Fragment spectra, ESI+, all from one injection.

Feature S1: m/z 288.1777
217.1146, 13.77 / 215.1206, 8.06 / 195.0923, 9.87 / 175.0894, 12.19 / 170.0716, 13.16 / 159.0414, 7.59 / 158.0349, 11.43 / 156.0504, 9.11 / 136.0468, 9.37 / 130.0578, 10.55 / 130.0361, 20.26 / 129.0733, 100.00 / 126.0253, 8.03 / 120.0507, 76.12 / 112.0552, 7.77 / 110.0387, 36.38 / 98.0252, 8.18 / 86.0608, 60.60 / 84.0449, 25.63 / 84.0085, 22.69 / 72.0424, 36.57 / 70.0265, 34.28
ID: Likely magnesium adduct ion: MgC11H26N3O4+. Confidence 0.55. It comes off at 2.4 min.

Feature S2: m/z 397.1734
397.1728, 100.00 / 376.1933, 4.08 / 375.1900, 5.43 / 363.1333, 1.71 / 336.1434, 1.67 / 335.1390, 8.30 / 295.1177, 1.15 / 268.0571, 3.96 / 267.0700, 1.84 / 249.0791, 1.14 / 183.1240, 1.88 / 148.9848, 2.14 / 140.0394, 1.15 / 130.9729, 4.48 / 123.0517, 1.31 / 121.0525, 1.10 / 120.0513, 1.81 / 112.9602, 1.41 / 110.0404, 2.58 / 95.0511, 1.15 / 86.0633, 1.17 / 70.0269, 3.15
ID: Ion formula probably C20H26N2NaO5+. A better scan would help confirm this. It comes off at 4.6 min.

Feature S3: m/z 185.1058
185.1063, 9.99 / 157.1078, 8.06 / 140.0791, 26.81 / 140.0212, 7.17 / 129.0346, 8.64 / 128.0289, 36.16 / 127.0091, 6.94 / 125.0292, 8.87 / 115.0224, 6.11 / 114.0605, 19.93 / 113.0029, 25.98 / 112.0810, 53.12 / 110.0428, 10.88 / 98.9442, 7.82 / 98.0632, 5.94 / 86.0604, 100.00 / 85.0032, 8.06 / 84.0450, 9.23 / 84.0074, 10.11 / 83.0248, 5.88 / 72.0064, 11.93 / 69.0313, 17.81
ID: Unassigned. It comes off at 2.2 min.

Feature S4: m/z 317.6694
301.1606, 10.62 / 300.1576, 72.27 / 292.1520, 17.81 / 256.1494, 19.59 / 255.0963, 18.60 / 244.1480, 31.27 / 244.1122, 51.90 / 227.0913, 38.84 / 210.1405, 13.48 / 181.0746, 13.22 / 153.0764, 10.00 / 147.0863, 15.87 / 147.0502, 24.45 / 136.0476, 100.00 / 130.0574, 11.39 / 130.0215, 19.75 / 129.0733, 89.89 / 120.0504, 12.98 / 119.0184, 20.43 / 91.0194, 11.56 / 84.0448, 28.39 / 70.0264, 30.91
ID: Small ions: 84.0448 C4H6NO+. Commonly read as 84.0448 (glutamate or glutamine fragment), though other structures fit. It comes off at 2.1 min.

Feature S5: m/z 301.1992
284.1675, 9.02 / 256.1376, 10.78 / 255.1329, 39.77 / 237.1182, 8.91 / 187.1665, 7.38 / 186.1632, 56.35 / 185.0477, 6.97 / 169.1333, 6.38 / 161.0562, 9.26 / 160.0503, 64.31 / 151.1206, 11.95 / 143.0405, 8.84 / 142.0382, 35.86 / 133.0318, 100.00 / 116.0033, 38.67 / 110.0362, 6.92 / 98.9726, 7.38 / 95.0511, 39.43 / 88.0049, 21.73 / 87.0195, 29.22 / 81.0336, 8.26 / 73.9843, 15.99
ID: Small ions: 169.1333 C9H17N2O+, 81.0336 C5H5O+. It comes off at 4.1 min.

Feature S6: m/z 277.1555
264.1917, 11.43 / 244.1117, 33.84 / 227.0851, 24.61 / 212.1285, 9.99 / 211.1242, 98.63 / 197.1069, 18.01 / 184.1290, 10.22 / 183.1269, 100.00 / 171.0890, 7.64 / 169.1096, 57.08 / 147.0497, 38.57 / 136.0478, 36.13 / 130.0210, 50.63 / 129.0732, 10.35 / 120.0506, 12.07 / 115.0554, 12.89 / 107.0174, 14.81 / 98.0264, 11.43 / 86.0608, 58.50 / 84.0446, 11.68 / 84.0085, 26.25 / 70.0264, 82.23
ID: Small ions: 84.0446 C4H6NO+, 84.0085 C3H2NO2+. It comes off at 2.6 min.

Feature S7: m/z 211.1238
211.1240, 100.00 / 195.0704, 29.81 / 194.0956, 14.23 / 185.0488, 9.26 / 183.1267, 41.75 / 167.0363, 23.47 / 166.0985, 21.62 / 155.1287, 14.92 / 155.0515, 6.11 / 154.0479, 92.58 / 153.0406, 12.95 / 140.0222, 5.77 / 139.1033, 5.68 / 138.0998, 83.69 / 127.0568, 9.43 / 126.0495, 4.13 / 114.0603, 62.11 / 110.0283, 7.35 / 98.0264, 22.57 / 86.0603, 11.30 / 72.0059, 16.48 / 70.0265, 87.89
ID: Unassigned. It comes off at 2.7 min.

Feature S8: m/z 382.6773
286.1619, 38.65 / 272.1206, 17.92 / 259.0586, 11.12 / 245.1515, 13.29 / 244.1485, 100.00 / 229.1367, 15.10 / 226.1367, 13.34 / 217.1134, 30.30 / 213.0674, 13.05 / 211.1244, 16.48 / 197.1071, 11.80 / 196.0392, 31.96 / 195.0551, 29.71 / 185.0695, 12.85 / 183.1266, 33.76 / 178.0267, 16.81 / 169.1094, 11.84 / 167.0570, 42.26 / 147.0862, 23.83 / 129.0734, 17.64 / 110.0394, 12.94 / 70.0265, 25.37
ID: Unknown. It comes off at 2.3 min.

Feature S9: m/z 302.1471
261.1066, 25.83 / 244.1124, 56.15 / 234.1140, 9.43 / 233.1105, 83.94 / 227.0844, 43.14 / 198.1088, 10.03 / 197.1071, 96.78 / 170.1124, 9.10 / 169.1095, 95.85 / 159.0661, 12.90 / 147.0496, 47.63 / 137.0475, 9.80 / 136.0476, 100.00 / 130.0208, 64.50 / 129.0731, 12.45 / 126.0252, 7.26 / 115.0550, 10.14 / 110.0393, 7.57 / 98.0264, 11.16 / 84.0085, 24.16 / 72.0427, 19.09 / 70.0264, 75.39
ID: Small ions: 84.0085 C3H2NO2+. It comes off at 2.4 min.

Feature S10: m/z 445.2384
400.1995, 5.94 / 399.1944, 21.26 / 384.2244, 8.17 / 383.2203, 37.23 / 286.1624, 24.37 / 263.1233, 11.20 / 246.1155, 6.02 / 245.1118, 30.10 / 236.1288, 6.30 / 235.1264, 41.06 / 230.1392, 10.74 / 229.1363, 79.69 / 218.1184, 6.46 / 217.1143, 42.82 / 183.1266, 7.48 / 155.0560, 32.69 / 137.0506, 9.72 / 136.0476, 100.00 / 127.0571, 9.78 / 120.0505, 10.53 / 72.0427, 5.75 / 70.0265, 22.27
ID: Likely magnesium adduct ion: MgC17H38N2O8Na+. Confidence 0.53. It comes off at 3.4 min.

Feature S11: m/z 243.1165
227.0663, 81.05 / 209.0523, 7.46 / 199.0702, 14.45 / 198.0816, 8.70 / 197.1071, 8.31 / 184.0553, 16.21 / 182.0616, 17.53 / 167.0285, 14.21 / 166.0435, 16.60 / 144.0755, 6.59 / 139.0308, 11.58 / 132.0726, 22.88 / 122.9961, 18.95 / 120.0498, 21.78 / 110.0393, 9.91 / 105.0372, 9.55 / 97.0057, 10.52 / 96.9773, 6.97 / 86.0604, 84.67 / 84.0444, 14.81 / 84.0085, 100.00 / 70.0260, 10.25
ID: Small ions: 86.0604 C4H8NO+, 84.0444 C4H6NO+, 84.0085 C3H2NO2+. It comes off at 2.5 min.

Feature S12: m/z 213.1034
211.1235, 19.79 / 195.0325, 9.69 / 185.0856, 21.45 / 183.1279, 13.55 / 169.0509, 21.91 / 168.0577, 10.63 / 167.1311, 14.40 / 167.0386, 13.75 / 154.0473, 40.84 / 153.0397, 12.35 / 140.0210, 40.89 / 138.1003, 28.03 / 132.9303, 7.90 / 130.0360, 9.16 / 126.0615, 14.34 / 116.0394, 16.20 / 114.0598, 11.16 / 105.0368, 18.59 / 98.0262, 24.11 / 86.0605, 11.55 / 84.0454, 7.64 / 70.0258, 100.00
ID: No annotation. It comes off at 2.2 min.

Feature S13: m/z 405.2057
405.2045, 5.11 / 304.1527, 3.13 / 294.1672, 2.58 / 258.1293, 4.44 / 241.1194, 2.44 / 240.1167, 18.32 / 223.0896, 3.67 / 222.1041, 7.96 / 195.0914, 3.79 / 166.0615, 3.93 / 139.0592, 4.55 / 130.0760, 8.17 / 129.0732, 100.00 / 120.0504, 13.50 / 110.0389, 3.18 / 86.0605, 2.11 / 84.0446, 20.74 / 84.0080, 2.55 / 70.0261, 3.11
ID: Likely magnesium adduct ion: MgC14H34N2O8Na+. Confidence 0.58. It comes off at 2.2 min.

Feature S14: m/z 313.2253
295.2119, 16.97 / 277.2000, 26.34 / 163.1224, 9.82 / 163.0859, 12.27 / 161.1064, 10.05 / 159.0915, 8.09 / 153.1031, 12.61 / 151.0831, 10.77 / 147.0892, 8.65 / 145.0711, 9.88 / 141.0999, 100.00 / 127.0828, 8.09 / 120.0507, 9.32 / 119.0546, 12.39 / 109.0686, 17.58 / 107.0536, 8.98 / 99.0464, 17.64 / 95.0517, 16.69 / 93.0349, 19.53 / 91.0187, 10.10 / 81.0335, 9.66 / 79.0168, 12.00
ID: Small ions: 163.1224 C10H15N2+, 159.0915 C10H11N2+, 81.0335 C5H5O+. It comes off at 4.1 min.

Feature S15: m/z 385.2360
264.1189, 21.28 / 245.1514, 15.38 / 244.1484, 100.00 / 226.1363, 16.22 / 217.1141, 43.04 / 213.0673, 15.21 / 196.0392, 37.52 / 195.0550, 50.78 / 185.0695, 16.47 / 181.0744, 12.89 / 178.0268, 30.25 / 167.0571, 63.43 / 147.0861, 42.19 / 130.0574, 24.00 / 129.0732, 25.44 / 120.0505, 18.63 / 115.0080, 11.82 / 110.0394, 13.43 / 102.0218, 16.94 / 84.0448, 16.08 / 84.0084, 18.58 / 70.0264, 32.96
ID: Small ions: 84.0448 C4H6NO+, 84.0084 C3H2NO2+. Commonly read as 84.0448 (glutamate or glutamine fragment), though other structures fit. It comes off at 2.3 min.

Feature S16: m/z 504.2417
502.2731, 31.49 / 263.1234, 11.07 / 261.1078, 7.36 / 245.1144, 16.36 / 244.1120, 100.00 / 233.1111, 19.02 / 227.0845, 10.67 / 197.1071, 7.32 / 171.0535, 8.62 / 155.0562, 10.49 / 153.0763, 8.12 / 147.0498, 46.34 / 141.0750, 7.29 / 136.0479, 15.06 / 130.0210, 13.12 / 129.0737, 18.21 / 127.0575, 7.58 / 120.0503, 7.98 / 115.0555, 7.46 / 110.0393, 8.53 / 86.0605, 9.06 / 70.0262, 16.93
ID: Small ions: 86.0605 C4H8NO+. It comes off at 2.5 min.

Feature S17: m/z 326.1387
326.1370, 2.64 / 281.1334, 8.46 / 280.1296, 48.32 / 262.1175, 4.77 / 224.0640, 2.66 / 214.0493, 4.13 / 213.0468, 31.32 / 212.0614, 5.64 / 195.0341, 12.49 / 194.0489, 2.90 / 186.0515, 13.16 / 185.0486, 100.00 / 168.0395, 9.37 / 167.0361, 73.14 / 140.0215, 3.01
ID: Likely formula C19H19NO4 ([M+H]+, ion C19H20NO4+). It comes off at 4.6 min.

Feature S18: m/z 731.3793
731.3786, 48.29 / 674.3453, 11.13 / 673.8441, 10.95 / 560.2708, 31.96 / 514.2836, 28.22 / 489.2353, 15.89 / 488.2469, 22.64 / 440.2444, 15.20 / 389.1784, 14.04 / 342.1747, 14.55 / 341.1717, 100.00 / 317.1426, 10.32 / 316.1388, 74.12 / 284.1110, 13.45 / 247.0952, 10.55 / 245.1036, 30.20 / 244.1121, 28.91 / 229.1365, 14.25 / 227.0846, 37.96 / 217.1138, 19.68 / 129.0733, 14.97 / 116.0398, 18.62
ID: Not annotated. It comes off at 2.9 min.

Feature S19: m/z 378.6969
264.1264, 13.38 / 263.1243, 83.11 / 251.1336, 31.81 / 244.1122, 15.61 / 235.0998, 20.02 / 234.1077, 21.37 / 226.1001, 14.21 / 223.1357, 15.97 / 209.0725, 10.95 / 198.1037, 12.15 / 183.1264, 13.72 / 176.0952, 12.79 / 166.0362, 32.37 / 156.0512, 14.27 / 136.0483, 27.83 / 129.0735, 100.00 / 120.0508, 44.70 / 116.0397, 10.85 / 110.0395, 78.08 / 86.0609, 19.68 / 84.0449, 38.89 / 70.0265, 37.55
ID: Small ions: 84.0449 C4H6NO+. Commonly read as 84.0449 (glutamate or glutamine fragment), though other structures fit. It comes off at 2.6 min.

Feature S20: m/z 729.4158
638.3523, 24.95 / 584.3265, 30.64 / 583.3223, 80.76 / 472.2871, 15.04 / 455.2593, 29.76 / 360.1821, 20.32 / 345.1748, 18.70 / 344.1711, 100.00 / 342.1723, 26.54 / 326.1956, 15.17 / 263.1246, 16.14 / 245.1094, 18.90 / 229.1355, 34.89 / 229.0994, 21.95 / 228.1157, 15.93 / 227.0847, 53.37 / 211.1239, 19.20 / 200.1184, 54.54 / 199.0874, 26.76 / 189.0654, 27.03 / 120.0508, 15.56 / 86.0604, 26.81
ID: Mass differences fit C3H9NO2 to 638.3523. Small ions: 86.0604 C4H8NO+. It comes off at 3.7 min.

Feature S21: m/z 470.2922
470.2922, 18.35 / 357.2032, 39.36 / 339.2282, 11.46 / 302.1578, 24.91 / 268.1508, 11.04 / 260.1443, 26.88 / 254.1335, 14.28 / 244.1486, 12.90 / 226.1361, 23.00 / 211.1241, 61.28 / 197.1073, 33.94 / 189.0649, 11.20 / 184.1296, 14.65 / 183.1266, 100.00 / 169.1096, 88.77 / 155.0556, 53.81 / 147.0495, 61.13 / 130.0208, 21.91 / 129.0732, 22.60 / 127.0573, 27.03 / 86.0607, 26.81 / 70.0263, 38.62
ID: No annotation. It comes off at 2.5 min.

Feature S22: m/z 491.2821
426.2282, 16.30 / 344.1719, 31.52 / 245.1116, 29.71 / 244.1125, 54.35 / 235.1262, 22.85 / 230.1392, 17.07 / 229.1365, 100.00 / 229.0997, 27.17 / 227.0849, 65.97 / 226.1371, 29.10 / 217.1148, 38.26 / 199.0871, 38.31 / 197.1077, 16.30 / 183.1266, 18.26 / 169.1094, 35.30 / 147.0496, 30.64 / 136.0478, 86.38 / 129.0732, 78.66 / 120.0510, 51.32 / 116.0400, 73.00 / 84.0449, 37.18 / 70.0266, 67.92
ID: Small ions: 84.0449 C4H6NO+. Commonly read as 84.0449 (glutamate or glutamine fragment), though other structures fit. It comes off at 2.9 min.

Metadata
Study organism: Skin microbe isolates
Mass spectrometer: impact HD
Extract: SPE HLB, 100% MeOH elution
Medium: TSB
Setting: human skin isolate
Material: culture extract of skin isolate
Data set: Human Skin Microbiome Isolates
Accession: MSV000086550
